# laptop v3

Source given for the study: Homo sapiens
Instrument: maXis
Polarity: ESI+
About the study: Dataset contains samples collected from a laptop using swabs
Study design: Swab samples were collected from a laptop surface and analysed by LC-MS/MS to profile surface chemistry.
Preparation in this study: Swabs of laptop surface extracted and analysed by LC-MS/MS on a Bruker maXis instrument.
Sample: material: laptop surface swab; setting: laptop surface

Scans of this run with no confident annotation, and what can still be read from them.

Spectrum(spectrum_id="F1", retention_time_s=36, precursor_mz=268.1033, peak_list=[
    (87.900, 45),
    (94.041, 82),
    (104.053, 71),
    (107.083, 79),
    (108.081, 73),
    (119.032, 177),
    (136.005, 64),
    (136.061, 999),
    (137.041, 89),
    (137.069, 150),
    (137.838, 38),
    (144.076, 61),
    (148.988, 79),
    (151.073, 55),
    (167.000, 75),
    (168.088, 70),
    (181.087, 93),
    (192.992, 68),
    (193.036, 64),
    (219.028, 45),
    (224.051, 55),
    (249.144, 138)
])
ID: Likely formula C10H13N5O4 ([M+H]+, ion C10H14N5O4+).
Fragment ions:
- 193.036: C7H5N4O3+ (loss of C3H9NO)
- 168.088: C6H10N5O+
- 136.061: C5H6N5+
- 108.081: C7H10N+
- 94.041: C4H4N3+
Chance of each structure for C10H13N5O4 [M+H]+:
- 0.44 Adenosine, Nc1ncnc2c1ncn2C1OC(CO)C(O)C1O
- 0.56 not listed

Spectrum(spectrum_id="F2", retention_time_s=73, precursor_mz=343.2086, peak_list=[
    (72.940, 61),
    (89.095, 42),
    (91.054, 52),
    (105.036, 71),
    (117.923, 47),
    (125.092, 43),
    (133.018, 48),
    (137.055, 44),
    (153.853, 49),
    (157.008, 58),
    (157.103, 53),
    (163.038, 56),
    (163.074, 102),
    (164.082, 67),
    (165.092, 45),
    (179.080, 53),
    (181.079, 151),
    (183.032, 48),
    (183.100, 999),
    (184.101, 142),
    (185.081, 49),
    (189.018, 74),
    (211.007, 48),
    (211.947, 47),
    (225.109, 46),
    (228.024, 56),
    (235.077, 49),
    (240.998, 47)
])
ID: Best ion formula, uncertain: C16H32NaO6+.
Fragment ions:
- 225.109: C10H18NaO4+
- 185.081: C9H13O4+
- 183.100: C8H16NaO3+
- 163.074: C10H11O2+
- 91.054: C7H7+
- 89.095: C5H13O+

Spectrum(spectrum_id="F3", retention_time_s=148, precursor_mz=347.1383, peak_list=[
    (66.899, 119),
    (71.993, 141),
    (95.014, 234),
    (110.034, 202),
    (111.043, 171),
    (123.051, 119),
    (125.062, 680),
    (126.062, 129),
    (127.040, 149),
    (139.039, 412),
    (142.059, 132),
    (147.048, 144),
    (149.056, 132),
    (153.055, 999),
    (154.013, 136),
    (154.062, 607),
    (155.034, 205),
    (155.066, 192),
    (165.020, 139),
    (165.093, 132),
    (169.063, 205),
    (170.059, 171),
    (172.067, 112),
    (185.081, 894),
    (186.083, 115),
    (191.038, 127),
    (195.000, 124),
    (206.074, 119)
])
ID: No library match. No confident formula. Fragments with one fitting formula: 154.013 C6H4NO4+, 153.055 C8H9O3+.

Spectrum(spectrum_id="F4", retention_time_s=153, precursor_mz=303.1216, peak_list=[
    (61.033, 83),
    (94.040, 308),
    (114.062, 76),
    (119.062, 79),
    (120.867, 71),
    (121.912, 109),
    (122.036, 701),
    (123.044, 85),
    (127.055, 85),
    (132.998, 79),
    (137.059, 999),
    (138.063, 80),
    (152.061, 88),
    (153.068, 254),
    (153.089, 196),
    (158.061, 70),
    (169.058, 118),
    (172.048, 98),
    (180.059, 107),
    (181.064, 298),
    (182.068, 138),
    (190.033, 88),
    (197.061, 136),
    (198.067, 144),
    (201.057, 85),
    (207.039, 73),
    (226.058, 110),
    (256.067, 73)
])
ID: Likely formula C17H18O5 ([M+H]+, ion C17H19O5+).
Fragment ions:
- 198.067: C13H10O2+•
- 197.061: C13H9O2+
- 181.064: C13H9O+
- 137.059: C8H9O2+
- 127.055: C10H7+
- 123.044: C7H7O2+
- 122.036: C7H6O2+•
- 94.040: C6H6O+•

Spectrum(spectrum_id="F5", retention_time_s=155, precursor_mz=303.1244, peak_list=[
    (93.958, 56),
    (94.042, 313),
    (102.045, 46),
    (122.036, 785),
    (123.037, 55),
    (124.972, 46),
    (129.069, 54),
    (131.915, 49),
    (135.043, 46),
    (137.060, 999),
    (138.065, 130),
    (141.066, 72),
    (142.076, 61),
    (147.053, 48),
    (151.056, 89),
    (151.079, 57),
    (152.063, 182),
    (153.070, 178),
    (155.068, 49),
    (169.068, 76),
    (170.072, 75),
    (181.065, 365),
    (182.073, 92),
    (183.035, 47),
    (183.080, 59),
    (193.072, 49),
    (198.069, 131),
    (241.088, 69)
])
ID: Likely formula C17H18O5 ([M+H]+, ion C17H19O5+).
Fragment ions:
- 183.080: C13H11O+
- 181.065: C13H9O+
- 153.070: C12H9+
- 152.063: C12H8+•
- 137.060: C8H9O2+
- 135.043: C8H7O2+
- 129.069: C10H9+
- 122.036: C7H6O2+•
- 94.042: C6H6O+•

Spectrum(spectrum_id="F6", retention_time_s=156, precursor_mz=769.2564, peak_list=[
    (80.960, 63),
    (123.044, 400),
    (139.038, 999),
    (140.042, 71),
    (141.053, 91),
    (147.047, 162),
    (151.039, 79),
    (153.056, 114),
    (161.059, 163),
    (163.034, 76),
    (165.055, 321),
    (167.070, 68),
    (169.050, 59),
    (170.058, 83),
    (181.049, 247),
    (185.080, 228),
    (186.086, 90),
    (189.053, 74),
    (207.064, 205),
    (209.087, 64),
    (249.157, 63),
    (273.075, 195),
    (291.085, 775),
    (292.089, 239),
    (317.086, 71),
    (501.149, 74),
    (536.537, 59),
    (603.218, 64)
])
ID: Best ion formula, uncertain: C35H45O19+.
Fragment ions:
- 317.086: C13H17O9+
- 291.085: C15H15O6+
- 273.075: C15H13O5+
- 207.064: C11H11O4+
- 185.080: C9H13O4+
- 181.049: C9H9O4+
- 169.050: C8H9O4+
- 167.070: C9H11O3+
- 165.055: C9H9O3+
- 161.059: C10H9O2+
- 151.039: C8H7O3+
- 139.038: C7H7O3+
- 123.044: C7H7O2+

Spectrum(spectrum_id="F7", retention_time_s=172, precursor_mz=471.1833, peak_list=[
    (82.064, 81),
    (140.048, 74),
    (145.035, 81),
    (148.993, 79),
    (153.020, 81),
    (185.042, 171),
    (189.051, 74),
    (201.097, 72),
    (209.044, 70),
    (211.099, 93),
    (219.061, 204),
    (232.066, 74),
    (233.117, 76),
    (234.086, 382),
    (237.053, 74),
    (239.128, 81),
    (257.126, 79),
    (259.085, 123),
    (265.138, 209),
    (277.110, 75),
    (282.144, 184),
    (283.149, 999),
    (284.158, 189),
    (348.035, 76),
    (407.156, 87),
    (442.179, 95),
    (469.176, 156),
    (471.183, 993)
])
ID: Best ion formula, uncertain: C20H32NaO11+. The call may need more than this one scan.

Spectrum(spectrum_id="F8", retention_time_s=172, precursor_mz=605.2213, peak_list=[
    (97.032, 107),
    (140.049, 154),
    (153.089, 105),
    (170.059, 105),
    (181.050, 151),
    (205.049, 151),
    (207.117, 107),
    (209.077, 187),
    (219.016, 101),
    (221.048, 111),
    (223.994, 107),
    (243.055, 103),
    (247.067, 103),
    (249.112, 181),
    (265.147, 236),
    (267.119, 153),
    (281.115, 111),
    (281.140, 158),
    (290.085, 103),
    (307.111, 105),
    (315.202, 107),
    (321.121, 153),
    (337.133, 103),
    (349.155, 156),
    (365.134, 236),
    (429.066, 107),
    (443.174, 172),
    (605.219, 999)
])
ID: Best ion formula, uncertain: C28H38NaO13+. This scan alone may not settle the call.

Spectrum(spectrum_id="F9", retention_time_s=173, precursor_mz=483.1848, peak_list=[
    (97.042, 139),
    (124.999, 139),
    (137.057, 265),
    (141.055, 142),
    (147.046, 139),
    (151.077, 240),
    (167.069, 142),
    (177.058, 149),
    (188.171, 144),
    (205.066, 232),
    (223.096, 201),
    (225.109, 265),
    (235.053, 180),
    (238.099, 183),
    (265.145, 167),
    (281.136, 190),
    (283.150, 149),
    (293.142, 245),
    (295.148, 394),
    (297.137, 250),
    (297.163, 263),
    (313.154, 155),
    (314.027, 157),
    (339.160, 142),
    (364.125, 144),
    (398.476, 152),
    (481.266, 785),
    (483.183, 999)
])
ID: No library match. No confident formula. Fragments with one fitting formula: 141.055 C7H9O3+.

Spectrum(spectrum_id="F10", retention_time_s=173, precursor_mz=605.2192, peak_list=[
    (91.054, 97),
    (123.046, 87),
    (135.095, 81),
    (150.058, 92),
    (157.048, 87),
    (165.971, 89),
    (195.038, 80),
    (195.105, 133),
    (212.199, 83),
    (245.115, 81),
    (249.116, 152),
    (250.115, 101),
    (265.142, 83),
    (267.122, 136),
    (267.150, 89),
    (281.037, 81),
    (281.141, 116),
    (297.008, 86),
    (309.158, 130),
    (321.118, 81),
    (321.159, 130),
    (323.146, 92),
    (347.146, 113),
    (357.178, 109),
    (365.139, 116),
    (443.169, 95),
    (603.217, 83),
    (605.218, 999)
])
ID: Best ion formula, uncertain: C28H38NaO13+. This scan alone may not settle the call.

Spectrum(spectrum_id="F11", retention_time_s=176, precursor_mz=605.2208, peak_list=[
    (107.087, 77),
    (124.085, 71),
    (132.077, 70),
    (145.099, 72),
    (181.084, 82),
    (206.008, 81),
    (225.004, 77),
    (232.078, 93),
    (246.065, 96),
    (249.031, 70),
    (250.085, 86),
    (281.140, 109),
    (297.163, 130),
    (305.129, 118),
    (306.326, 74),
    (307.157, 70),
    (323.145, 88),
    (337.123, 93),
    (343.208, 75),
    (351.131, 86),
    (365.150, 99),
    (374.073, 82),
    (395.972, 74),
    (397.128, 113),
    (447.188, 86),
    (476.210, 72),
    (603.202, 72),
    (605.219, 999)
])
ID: The ion is C28H38NaO13+. This scan alone may not settle the call.

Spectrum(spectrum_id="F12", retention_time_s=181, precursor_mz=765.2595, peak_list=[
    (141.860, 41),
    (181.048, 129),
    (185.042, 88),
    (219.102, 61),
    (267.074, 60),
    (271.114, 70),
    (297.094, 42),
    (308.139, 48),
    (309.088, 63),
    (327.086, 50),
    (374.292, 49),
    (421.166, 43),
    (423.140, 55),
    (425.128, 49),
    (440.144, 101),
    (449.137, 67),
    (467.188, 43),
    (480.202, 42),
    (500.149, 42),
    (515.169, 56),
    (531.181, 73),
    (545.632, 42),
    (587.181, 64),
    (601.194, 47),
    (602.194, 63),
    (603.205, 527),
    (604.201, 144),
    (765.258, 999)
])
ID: Likely Eleutheroside E, COc1cc(C2OCC3C(c4cc(OC)c(OC5OC(CO)C(O)C(O)C5O)c(OC)c4)OCC23)cc(OC)c1OC1OC(CO)C(O)C(O)C1O or a close isomer (C34H46O18, [M+Na]+).
Fragment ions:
- 765.258: C34H46NaO18+ (precursor)
- 604.201: C26H36O16+•
- 603.205: C28H36NaO13+
- 602.194: C28H35NaO13+•
- 531.181: C25H32NaO11+
- 423.140: C22H24NaO7+
- 327.086: C18H15O6+
- 297.094: C12H18NaO7+
- 271.114: C11H20NaO6+
- 219.102: C13H15O3+
- 185.042: C6H10NaO5+
- 181.048: C7H10NaO4+
Chance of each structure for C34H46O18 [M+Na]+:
- 0.77 Eleutheroside E, COc1cc(C2OCC3C(c4cc(OC)c(OC5OC(CO)C(O)C(O)C5O)c(OC)c4)OCC23)cc(OC)c1OC1OC(CO)C(O)C(O)C1O
- 0.06 COc1cc(C2OCC3C(c4cc(OC)c(OC5OC(OC)C(O)C(O)C5O)c(OC)c4)OCC23)cc(OC)c1OC1OC(CO)C(O)C(O)C1O
- 0.06 COc1cc(C2OCC3C(c4cc(OC)c(OC5OC(CO)C(O)C(O)C5O)c(OC)c4)OCC23)cc(CO)c1OC1OC(CO)C(O)C(O)C1O
- 0.04 COc1cc(C2OCC3C(c4ccc(OC)c(OC5OC(CO)C(O)C(O)C5O)c4OC)OCC23)cc(OC)c1OC1OC(CO)C(O)C(O)C1O
- 0.07 not listed

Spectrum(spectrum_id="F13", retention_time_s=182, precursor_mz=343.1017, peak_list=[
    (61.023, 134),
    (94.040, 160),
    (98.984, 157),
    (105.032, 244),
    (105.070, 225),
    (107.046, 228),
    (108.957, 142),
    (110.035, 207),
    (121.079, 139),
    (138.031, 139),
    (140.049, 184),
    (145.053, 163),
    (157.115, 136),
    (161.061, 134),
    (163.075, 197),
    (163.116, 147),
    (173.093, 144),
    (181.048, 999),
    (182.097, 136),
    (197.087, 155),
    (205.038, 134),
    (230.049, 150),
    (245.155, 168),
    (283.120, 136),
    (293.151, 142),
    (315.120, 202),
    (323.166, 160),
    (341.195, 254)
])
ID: Best ion formula, uncertain: C15H19O9+. This scan alone may not settle the call. Some main peaks are unassigned, so the spectrum may be mixed.

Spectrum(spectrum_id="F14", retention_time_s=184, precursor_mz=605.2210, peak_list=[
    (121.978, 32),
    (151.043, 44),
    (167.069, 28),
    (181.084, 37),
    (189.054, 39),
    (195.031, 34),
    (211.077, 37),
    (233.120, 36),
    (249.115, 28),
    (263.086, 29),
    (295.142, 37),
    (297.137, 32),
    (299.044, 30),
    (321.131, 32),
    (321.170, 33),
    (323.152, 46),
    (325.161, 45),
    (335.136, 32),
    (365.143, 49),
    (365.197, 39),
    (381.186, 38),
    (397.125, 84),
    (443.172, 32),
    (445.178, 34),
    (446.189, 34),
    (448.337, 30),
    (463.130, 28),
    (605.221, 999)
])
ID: Best ion formula, uncertain: C28H38NaO13+. This scan alone may not settle the call.

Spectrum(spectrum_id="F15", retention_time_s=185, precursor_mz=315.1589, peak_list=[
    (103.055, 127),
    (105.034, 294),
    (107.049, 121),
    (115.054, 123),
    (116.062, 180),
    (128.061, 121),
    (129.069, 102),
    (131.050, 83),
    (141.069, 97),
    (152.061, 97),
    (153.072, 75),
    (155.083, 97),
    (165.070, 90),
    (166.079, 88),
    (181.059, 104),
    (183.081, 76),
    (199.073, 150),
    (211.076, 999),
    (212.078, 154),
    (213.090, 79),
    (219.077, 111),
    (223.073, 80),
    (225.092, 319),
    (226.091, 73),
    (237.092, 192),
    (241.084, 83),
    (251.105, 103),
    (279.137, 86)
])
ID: Likely formula C19H22O4 ([M+H]+, ion C19H23O4+).
Fragment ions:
- 279.137: C19H19O2+ (loss of 2 H2O)
- 251.105: C17H15O2+ (loss of C2H8O2)
- 237.092: C16H13O2+ (loss of C3H10O2)
- 225.092: C15H13O2+ (loss of C4H10O2)
- 213.090: C14H13O2+
- 211.076: C14H11O2+
- 183.081: C13H11O+
- 165.070: C13H9+
- 141.069: C11H9+
- 131.050: C9H7O+
- 129.069: C10H9+
- 116.062: C9H8+•
- 115.054: C9H7+
- 107.049: C7H7O+
- 105.034: C7H5O+
- 103.055: C8H7+
Chance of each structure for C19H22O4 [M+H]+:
- 0.16 Oc1ccc2cc1Oc1ccc(cc1)CCC(O)CC(O)CC2
- 0.03 Oc1ccc2cc1-c1cc(ccc1O)CCC(O)CC(O)CC2
- 0.81 not listed

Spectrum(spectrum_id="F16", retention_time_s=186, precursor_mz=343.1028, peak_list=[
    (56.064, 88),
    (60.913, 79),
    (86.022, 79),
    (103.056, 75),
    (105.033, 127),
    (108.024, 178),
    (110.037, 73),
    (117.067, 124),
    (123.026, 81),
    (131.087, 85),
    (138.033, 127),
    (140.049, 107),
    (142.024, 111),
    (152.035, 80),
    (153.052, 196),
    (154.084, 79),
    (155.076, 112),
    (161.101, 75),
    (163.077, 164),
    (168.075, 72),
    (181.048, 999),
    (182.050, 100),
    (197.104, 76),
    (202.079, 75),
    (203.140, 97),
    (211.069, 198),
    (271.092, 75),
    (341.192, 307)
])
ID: The ion is C15H19O9+. This scan alone may not settle the call. Some main peaks are unassigned, so the spectrum may be mixed.

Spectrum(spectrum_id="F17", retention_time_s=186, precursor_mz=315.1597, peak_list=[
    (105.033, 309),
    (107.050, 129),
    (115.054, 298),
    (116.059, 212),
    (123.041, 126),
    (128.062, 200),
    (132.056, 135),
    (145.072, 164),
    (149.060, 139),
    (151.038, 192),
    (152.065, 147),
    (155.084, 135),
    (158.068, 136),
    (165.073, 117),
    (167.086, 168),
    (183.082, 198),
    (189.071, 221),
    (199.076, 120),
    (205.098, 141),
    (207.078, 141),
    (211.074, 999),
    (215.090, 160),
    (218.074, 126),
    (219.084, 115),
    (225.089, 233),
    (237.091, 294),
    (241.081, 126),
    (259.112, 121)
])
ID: Likely formula C19H22O4 ([M+H]+, ion C19H23O4+).

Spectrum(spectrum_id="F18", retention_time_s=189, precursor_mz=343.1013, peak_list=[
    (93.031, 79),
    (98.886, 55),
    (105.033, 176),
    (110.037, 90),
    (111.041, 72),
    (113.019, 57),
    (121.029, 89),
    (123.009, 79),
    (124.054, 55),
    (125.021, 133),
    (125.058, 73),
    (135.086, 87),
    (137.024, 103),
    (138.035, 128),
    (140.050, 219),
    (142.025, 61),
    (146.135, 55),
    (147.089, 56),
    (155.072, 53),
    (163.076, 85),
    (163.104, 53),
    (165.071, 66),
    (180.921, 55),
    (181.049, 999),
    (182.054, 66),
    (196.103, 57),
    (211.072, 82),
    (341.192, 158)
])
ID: Best ion formula, uncertain: C15H19O9+.
Fragment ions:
- 181.049: C9H9O4+
- 163.076: C10H11O2+
- 137.024: C7H5O3+
- 121.029: C7H5O2+
- 105.033: C7H5O+

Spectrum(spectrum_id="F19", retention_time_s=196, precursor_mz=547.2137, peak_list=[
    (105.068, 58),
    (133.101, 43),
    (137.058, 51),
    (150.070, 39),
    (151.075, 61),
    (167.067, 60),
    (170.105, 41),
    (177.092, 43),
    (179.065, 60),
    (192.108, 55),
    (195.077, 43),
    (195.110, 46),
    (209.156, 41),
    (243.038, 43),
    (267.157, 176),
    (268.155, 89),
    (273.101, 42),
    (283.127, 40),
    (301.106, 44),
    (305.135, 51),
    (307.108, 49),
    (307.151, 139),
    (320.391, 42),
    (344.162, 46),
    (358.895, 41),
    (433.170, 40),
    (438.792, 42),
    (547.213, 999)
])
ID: Likely formula C26H36O11 ([M+Na]+, ion C26H36NaO11+). This ion alone may not settle the call.
Fragment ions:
- 547.213: C26H36NaO11+ (precursor)
- 344.162: C20H24O5+•
- 307.151: C15H24NaO5+
- 305.135: C15H22NaO5+
- 267.157: C13H24NaO4+
- 195.077: C12H12NaO+
- 167.067: C7H12NaO3+
- 151.075: C9H11O2+
- 137.058: C6H10NaO2+
- 133.101: C10H13+
